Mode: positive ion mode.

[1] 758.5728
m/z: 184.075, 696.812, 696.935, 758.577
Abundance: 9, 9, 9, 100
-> Ion C42H81NO8P+, likely [M+H]+ of C42H80NO8P; structure open. Observed at 19.2 min.

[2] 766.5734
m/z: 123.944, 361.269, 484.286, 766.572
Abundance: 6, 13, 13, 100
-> Best ion formula, uncertain: C44H81NO7P+. A better scan would help confirm this. (p = 0.74). Observed at 13.5 min.
Peaks:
- 766.572 C44H81NO7P+ precursor
- 484.286 C25H43NO6P+

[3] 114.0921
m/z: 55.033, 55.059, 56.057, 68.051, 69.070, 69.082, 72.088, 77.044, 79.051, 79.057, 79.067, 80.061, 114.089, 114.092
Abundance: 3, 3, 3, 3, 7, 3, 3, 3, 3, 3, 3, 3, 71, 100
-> Ion C6H12NO+, likely [M+H]+ of C6H11NO; structure open. Observed at 18.2 min.

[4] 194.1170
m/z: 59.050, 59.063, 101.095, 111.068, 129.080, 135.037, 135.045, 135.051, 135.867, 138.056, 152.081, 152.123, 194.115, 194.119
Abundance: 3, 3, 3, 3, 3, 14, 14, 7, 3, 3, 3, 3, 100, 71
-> Best ion formula, uncertain: C11H16NO2+. A better scan would help confirm this. Observed at 18.2 min.

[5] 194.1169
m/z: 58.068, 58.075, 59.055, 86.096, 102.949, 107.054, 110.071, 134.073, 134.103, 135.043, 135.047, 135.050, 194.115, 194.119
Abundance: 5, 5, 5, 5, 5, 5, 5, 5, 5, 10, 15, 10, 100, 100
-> Best ion formula, uncertain: C11H16NO2+. A better scan would help confirm this. Observed at 18.1 min.

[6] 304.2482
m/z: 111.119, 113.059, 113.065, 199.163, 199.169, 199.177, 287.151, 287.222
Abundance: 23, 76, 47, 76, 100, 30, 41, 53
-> Best ion formula, uncertain: C16H34NO4+. Observed at 19.7 min.

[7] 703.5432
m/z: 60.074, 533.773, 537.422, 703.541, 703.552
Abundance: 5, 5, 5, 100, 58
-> Best ion formula, uncertain: C39H77NO7P+. What was isolated is the M+1 isotope of that ion. Observed at 12.3 min.

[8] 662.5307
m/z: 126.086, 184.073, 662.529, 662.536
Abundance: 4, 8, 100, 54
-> Probably SM 31:1;O2, C36H73N2O6P, as [M+H]+. What was isolated is the M+1 isotope of that ion. (p = 0.72). Observed at 6.8 min.

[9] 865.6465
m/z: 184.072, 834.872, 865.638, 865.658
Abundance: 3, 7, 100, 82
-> Best ion formula, uncertain: C49H90N2O8P+. A better scan would help confirm this. Observed at 12.7 min.

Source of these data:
Organism or sample type: Homo sapiens
Study design: Plasma lipidomics of women with cervical intraepithelial neoplasia grades 1 and 2/3, cervical cancer, and healthy controls. The study asks how plasma lipids change along progression from normal to precancer to cancer.
Preparation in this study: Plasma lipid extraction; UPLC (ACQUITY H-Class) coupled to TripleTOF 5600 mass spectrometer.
Sample metadata: material: plasma
Dataset: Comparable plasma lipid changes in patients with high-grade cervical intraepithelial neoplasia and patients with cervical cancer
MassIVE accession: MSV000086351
